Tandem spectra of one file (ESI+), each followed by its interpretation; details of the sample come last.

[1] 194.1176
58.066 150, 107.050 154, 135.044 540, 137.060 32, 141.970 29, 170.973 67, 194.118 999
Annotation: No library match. Formula: undetermined. Small ions: 107.050 C7H7O+. Elutes at 164 s.

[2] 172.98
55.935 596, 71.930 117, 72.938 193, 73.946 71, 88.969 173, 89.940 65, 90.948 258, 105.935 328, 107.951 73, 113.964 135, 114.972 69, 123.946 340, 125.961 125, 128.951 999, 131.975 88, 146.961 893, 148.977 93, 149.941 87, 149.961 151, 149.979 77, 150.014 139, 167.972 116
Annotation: Likely inorganic or metal-containing ion. Elutes at 164 s.

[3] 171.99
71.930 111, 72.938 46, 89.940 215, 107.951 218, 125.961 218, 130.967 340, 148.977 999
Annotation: Likely inorganic or metal-containing ion. Elutes at 164 s.

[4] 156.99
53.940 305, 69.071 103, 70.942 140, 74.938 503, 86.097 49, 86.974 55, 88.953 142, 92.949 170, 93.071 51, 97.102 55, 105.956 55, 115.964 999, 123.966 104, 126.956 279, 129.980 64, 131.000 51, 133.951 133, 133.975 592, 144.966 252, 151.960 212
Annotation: Likely inorganic or metal-containing ion. Elutes at 164 s.

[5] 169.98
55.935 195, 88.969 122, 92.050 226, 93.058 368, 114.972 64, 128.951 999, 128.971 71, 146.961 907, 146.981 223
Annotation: Likely inorganic or metal-containing ion. Elutes at 165 s.

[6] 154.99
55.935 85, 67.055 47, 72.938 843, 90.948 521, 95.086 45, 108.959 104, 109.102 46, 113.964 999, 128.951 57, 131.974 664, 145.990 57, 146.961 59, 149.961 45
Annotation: Likely inorganic or metal-containing ion. Elutes at 165 s.

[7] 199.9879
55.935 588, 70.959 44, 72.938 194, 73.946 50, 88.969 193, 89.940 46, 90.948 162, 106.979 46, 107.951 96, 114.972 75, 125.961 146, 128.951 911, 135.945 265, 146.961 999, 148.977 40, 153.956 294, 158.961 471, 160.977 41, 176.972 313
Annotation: Likely inorganic or metal-containing ion. Elutes at 165 s.

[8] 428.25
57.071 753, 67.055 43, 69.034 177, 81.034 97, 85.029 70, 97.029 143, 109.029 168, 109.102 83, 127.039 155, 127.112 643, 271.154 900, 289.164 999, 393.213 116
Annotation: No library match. Formula: undetermined. Small ions: 127.112 C8H15O+, 127.039 C6H7O3+, 109.029 C6H5O2+, 85.029 C4H5O2+. Elutes at 165 s.

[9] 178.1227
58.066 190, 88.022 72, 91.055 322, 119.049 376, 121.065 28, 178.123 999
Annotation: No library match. Formula: undetermined. Small ions: 121.065 C8H9O+, 91.055 C7H7+. Elutes at 166 s.

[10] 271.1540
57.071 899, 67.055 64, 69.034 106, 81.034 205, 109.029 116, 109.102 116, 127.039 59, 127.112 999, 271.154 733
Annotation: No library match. Formula: undetermined. Small ions: 127.112 C8H15O+, 127.039 C6H7O3+, 109.102 C8H13+, 109.029 C6H5O2+. Elutes at 166 s.

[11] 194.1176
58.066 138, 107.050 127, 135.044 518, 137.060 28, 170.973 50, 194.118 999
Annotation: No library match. Formula: undetermined. Small ions: 137.060 C8H9O2+, 107.050 C7H7O+. Elutes at 166 s.

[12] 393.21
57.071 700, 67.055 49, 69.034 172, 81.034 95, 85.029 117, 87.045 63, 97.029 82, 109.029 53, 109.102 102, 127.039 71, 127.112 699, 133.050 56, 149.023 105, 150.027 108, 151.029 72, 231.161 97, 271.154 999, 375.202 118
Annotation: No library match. Formula: undetermined. Small ions: 127.112 C8H15O+, 127.039 C6H7O3+, 109.102 C8H13+, 97.029 C5H5O2+, 87.045 C4H7O2+. Elutes at 166 s.

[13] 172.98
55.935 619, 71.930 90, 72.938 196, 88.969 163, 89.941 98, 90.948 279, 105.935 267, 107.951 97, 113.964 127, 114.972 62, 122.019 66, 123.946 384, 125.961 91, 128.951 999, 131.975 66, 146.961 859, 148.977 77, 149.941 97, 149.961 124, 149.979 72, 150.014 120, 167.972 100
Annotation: Likely inorganic or metal-containing ion. Elutes at 167 s.

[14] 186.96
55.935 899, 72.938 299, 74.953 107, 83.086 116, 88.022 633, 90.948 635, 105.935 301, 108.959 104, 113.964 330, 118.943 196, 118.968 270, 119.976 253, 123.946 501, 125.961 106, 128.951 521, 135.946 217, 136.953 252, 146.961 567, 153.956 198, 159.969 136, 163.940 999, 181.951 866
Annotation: Likely inorganic or metal-containing ion. Elutes at 167 s.

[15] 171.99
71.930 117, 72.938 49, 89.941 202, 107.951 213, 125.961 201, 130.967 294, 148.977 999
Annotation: Likely inorganic or metal-containing ion. Elutes at 167 s.

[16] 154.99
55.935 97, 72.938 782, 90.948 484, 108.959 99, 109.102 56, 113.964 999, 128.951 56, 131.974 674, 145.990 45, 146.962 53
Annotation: Likely inorganic or metal-containing ion. Elutes at 168 s.

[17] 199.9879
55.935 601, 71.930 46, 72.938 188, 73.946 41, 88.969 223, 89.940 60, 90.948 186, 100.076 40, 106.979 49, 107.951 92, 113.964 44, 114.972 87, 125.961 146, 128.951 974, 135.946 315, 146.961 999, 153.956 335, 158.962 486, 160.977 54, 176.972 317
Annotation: Likely inorganic or metal-containing ion. Elutes at 168 s.

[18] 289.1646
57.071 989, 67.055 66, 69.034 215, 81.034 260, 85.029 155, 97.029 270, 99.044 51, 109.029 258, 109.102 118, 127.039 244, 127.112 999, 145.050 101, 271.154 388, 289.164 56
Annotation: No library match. Formula: undetermined. Small ions: 127.112 C8H15O+, 127.039 C6H7O3+, 109.102 C8H13+, 97.029 C5H5O2+, 85.029 C4H5O2+. Elutes at 168 s.

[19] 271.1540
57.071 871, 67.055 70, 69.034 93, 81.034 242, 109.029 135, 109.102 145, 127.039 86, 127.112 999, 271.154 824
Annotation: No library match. Formula: undetermined. Small ions: 127.112 C8H15O+, 127.039 C6H7O3+, 109.102 C8H13+, 109.029 C6H5O2+. Elutes at 168 s.

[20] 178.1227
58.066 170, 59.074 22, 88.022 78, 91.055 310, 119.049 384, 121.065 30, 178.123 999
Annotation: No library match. Formula: undetermined. Small ions: 121.065 C8H9O+, 91.055 C7H7+. Elutes at 168 s.

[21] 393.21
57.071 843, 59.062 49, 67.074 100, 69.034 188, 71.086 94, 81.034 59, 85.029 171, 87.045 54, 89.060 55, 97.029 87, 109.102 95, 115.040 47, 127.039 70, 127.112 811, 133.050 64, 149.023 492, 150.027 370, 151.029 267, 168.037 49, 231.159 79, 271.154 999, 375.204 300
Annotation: Best ion formula, uncertain: C22H26N5O2+. The selected precursor is its M+1 isotope peak. Elutes at 169 s.

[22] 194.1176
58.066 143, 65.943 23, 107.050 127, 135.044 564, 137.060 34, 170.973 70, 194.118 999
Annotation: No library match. Formula: undetermined. Small ions: 137.060 C8H9O2+, 107.050 C7H7O+. Elutes at 169 s.

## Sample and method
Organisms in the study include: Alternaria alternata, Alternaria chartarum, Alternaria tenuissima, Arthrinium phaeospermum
Mass spectrometer: Q Exactive Plus
Preparation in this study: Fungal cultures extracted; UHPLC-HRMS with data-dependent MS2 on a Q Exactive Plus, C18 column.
Method: UHPLC-HRMS ddMS2 C18 Q Exactive Plus
Data set: environmental fungi dataset 01
Repository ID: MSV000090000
